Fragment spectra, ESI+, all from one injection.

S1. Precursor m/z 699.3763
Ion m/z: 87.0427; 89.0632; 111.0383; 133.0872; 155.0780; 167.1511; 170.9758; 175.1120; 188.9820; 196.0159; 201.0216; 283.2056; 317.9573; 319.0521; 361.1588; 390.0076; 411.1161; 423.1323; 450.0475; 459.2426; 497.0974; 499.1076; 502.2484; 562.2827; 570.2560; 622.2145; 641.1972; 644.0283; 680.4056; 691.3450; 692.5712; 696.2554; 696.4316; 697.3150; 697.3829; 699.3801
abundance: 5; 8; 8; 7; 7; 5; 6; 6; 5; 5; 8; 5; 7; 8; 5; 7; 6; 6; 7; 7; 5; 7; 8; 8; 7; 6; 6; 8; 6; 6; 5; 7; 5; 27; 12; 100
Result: Tentative composition C30H60NaO16+. Another ion of the same compound would help confirm this. Eluted at 3.4 min.

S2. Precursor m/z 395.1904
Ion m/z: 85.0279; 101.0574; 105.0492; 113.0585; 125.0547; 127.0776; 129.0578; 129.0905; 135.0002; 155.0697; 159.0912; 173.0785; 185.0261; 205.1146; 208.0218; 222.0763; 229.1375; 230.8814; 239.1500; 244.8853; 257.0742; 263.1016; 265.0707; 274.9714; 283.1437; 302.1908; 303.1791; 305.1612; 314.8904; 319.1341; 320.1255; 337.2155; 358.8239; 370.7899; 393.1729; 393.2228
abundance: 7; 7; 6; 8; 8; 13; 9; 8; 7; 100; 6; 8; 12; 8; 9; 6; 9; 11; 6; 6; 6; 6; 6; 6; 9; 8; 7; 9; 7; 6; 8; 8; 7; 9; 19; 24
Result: By mass alone: 159.0912 C10H11N2+, 85.0279 C4H5O2+. No formula scored well. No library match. Eluted at 2.4 min.

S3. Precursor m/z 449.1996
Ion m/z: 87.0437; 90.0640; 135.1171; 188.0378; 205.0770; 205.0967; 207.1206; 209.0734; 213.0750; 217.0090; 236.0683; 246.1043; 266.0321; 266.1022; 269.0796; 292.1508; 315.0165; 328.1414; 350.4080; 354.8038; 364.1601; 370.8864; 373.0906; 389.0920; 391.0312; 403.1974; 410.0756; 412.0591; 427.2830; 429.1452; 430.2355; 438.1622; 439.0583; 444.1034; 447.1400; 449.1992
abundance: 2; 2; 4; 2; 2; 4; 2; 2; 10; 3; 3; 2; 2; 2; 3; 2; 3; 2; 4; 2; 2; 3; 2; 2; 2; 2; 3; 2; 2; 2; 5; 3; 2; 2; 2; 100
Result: By mass alone: 135.1171 C10H15+, 87.0437 C4H7O2+. No formula scored well. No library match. Eluted at 2.5 min.

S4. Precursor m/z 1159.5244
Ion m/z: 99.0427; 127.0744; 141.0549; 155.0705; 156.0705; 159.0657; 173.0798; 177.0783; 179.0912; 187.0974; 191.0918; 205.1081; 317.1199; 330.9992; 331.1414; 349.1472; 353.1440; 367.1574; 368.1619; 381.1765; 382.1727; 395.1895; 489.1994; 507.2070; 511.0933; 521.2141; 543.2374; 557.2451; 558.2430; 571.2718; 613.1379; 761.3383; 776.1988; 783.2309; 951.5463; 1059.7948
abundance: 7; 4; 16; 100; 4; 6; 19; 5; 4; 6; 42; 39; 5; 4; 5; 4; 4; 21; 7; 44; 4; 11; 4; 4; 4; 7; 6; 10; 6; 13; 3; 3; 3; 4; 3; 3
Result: By mass alone: 155.0705 C8H11O3+, 141.0549 C7H9O3+. No formula scored well. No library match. Eluted at 3.4 min.

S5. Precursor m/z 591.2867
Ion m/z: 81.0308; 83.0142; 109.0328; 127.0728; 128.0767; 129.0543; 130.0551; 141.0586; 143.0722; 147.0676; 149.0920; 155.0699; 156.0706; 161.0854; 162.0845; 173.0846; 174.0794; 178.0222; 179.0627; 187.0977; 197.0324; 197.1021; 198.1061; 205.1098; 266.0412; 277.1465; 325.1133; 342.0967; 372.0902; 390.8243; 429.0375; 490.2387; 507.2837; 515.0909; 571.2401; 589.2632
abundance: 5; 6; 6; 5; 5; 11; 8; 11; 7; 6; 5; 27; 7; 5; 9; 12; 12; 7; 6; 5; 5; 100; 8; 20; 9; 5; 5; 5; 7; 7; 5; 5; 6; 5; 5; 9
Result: Tentative composition C24H47O16+. This scan alone may not settle the call. Estimated probability 0.70. Eluted at 2.6 min.
Annotated peaks: 129.0543 C6H9O3+; 155.0699 C8H11O3+; 197.1021 C7H17O6+; 325.1133 C12H21O10+
Possible structures for C24H46O16 [M+H]+ (probability): O=C(O)C1OC(OCCOCCOCCOCCOCCOCCOCCOCCOCCO)C(O)C(O)C1O (in silico) 12%; something else 88%

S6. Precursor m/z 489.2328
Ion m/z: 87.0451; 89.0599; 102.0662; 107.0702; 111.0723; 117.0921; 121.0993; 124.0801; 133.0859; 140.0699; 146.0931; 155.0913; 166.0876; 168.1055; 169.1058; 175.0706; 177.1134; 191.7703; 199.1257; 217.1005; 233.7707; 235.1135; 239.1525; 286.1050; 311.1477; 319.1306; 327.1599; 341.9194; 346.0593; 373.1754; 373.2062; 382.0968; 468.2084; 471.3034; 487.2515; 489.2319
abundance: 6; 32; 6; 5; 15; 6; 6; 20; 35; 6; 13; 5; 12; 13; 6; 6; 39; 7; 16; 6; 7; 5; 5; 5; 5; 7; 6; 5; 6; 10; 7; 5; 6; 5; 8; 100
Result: By mass alone: 133.0859 C6H13O3+, 107.0702 C4H11O3+, 89.0599 C4H9O2+. Often a marker: 133.0859 (polyethylene glycol unit), 89.0599 (polyethylene glycol unit); isomers are possible. No formula scored well. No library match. Eluted at 3.7 min.

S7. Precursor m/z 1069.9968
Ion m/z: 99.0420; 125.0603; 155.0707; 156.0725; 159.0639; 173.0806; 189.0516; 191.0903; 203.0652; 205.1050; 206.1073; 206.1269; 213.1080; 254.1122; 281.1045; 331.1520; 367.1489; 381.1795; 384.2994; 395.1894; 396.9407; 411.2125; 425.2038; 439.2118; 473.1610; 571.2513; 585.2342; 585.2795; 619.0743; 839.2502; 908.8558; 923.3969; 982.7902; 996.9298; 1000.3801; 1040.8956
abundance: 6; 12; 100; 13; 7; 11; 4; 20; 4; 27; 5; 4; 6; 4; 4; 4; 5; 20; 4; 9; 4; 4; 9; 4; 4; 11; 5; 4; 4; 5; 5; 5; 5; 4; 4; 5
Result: By mass alone: 155.0707 C8H11O3+, 125.0603 C7H9O2+. No formula scored well. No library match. Eluted at 4.2 min.

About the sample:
Source: Homo sapiens
MS platform: maXis
Study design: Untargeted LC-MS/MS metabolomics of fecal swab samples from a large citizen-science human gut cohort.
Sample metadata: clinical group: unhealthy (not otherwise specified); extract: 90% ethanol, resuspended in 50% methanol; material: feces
Dataset: AmericanGut3K dataset
Repository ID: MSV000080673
